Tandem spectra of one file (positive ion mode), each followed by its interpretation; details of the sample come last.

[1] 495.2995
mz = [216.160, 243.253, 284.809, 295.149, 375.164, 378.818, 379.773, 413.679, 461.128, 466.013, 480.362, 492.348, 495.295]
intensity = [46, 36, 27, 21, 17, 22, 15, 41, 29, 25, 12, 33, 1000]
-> Composition C29H45NaO3P+; not identified further. This ion alone may not settle the call. RT 8.4 min.

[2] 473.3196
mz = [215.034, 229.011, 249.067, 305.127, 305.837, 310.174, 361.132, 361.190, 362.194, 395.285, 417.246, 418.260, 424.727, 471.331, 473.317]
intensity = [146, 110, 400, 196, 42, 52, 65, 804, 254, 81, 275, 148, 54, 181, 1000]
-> C29H46O3P+; most likely C29H45O3P as [M+H]+. No structure assigned. Class: Benzene and substituted derivatives. This scan alone may not settle the call. Estimated probability 0.88. RT 8.5 min.
Peaks: 305.127 C17H22O3P+ (C12H24 lost) | 361.190 C21H30O3P+ (C8H16 lost) | 473.317 C29H46O3P+ precursor
Possible structures for C29H45O3P [M+H]+ (probability): CC(C)(C)c1ccc(OP(C)(=O)Oc2ccc(C(C)(C)C)cc2C(C)(C)C)c(C(C)(C)C)c1 22% | bis(2,4-ditert-butylphenyl) methyl phosphite, COP(Oc1ccc(C(C)(C)C)cc1C(C)(C)C)Oc1ccc(C(C)(C)C)cc1C(C)(C)C 12% | Cc1cc(C(C)(C)C)c(OP(O)Oc2ccc(C(C)(C)C)cc2C(C)(C)C)c(C(C)(C)C)c1 10% | something else 56%

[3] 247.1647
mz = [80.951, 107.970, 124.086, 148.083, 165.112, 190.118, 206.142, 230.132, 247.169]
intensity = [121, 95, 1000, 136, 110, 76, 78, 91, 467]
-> Ion formula probably C12H19N6+. This scan alone may not settle the call. Estimated probability 0.90. RT 8.5 min.
Peaks: 124.086 C6H10N3+ (C6H9N3 lost) | 165.112 C8H13N4+ (C4H6N2 lost) | 247.169 C12H19N6+ precursor

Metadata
Sample origin: Staphylococcus aureus
Acquired on: maXis
Sample: material: bacterial isolate extract; clinical group: atopic dermatitis; extract: ethyl acetate/methanol 50/50, SPE Oasis HLB
Dataset: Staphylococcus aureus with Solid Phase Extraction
